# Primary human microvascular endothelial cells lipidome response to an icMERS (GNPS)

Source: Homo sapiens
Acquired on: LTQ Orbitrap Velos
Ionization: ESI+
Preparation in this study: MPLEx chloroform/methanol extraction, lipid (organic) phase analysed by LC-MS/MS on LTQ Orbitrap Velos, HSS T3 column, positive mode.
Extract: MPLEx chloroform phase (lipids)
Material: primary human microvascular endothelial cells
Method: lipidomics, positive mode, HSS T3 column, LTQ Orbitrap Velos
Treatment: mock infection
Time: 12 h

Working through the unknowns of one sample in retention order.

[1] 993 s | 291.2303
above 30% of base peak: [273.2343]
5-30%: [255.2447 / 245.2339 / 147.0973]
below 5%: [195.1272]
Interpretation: Composition C19H31O2+; not identified further. A better scan would help confirm this. Some main peaks are unassigned, so the spectrum may be mixed.

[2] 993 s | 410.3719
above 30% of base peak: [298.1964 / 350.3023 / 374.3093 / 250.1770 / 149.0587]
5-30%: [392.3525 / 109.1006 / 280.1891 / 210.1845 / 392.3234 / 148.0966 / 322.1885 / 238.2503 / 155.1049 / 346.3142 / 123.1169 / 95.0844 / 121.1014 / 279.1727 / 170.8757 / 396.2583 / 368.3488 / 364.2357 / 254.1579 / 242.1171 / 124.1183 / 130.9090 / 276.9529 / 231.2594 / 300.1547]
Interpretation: Small ions: 148.0966 C6H14NO3+, 123.1169 C9H15+, 109.1006 C8H13+, 95.0844 C7H11+.

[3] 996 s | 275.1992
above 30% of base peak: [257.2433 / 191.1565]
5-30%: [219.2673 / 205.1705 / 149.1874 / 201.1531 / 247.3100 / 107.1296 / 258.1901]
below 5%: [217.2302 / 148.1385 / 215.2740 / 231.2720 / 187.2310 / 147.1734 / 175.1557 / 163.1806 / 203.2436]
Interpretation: Composition C18H27O2+; not identified further. A better scan would help confirm this. Some main peaks are unassigned, so the spectrum may be mixed.

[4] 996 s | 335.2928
above 30% of base peak: [335.2919 [C22H39O2+ precursor]]
5-30%: [95.0848 [C7H11+] / 123.1163 [C9H15+] / 109.1005 [C8H13+] / 317.2827 [C22H37O+ (loss of H2O)] / 137.1318 [C10H17+] / 121.1006 [C9H13+] / 135.1160 [C10H15+] / 151.1476 [C11H19+]]
below 5%: [179.1421 [C12H19O+] / 97.1005 [C7H13+] / 161.1312 [C12H17+] / 149.0591 / 163.1477 [C12H19+] / 141.1268 [C9H17O+] / 137.0958 [C9H13O+] / 123.0801 [C8H11O+] / 149.1314 [C11H17+] / 133.1005 [C10H13+] / 111.1158 [C8H15+] / 151.1114 [C10H15O+] / 165.1626 [C12H21+] / 175.1467 [C13H19+] / 318.2857 / 173.1316 [C13H17+] / 135.0796 [C9H11O+] / 139.1109 [C9H15O+] / 193.1564 / 107.0852 [C8H11+] / 299.2708 [C22H35+ (loss of 2 H2O)] / 237.1839 [C15H25O2+ (loss of C7H14)] / 265.2156 [C17H29O2+ (loss of C5H10)] / 223.1695 / 317.2448 / 145.1012 [C11H13+] / 113.0949 [C7H13O+]]
Interpretation: C22H39O2+; most likely C22H38O2 as [M+H]+. No structure assigned.

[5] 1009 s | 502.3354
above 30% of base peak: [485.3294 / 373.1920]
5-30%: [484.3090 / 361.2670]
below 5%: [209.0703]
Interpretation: Composition C26H48NO8+; not identified further. A better scan would help confirm this. Some main peaks are unassigned, so the spectrum may be mixed.

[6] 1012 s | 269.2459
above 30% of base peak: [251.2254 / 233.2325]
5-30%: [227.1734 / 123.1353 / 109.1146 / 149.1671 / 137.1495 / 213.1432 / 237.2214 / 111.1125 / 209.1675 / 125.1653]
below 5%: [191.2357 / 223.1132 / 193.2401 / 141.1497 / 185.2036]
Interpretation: Composition C17H33O2+; not identified further. A better scan would help confirm this. Some main peaks are unassigned, so the spectrum may be mixed.

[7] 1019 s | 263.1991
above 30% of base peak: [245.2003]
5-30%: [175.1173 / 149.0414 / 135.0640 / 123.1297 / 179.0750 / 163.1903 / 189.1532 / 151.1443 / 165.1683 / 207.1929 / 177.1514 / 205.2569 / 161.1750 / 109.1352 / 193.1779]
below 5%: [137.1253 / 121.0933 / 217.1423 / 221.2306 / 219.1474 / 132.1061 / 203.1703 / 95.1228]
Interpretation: Composition C17H27O2+; not identified further. A better scan would help confirm this. Some main peaks are unassigned, so the spectrum may be mixed.

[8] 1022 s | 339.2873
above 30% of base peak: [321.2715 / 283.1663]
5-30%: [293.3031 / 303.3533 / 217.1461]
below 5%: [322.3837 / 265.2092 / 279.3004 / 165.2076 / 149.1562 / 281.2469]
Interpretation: Composition C21H39O3+; not identified further. A better scan would help confirm this. Some main peaks are unassigned, so the spectrum may be mixed.

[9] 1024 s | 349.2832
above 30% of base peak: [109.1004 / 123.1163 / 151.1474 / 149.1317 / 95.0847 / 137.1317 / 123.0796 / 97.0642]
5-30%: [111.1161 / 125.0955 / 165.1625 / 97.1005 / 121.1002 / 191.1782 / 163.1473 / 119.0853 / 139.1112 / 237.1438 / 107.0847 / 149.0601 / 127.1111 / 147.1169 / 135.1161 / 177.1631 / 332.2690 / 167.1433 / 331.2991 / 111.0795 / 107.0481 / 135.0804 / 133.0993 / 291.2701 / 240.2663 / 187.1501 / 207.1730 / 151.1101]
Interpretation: Small ions: 165.1625 C12H21+, 163.1473 C12H19+, 151.1474 C11H19+, 149.1317 C11H17+, 139.1112 C9H15O+, 137.1317 C10H17+, 135.1161 C10H15+, 135.0804 C9H11O+, 127.1111 C8H15O+, 125.0955 C8H13O+, 123.1163 C9H15+, 123.0796 C8H11O+, 121.1002 C9H13+, 119.0853 C9H11+, 111.1161 C8H15+, 109.1004 C8H13+, 107.0847 C8H11+, 97.1005 C7H13+, 97.0642 C6H9O+, 95.0847 C7H11+.

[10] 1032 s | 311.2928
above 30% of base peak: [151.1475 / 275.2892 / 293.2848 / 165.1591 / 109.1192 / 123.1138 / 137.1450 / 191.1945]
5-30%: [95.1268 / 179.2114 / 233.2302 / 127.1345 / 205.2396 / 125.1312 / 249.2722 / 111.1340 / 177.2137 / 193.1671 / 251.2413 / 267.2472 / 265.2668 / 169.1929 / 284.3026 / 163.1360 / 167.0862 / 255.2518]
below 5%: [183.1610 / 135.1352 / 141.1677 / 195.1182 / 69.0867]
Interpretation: C20H39O2+; most likely C20H38O2 as [M+H]+. No structure assigned. Some main peaks are unassigned, so the spectrum may be mixed.

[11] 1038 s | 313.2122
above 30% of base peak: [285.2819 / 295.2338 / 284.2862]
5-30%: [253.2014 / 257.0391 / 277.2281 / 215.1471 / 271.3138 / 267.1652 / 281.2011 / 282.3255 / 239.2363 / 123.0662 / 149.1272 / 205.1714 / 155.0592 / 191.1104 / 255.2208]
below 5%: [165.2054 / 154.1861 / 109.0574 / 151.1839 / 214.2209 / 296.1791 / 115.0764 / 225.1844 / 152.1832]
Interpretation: Composition C19H30NaO2+; not identified further. Another ion of the same compound would help confirm this.

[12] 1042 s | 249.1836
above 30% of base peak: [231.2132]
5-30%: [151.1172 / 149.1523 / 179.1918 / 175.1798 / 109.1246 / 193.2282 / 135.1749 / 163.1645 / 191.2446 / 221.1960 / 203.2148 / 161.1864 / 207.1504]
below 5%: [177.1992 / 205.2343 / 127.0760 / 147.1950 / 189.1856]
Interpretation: Composition C16H25O2+; not identified further. A better scan would help confirm this. Some main peaks are unassigned, so the spectrum may be mixed.

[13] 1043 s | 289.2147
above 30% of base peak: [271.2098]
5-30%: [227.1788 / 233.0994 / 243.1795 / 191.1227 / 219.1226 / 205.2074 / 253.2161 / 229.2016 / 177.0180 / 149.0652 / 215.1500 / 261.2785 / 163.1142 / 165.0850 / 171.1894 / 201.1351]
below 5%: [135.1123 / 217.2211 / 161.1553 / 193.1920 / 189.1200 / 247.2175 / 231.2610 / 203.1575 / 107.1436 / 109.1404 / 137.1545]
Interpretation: C19H29O2+; most likely C19H28O2 as [M+H]+. No structure assigned. Some main peaks are unassigned, so the spectrum may be mixed.

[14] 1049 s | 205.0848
above 30% of base peak: [149.0584 [C9H9O2+ (loss of C3H4O)] / 135.1709]
5-30%: [163.0558 / 187.1393 / 121.1437 / 147.0542]
Interpretation: Ion formula probably C12H13O3+.

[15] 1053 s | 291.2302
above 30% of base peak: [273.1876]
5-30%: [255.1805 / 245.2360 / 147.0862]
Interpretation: Composition C19H31O2+; not identified further. A better scan would help confirm this. Some main peaks are unassigned, so the spectrum may be mixed.

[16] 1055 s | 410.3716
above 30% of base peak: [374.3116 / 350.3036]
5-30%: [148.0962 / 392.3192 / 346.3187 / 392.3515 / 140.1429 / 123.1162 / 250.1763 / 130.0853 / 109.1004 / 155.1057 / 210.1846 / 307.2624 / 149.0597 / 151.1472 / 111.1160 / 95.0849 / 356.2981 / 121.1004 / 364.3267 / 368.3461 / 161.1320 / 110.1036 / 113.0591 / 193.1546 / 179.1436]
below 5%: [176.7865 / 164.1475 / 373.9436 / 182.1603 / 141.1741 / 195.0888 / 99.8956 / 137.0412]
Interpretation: Small ions: 161.1320 C12H17+, 155.1057 C9H15O2+, 151.1472 C11H19+, 148.0962 C6H14NO3+, 140.1429 C9H18N+, 123.1162 C9H15+, 121.1004 C9H13+, 113.0591 C6H9O2+, 111.1160 C8H15+, 109.1004 C8H13+, 95.0849 C7H11+.
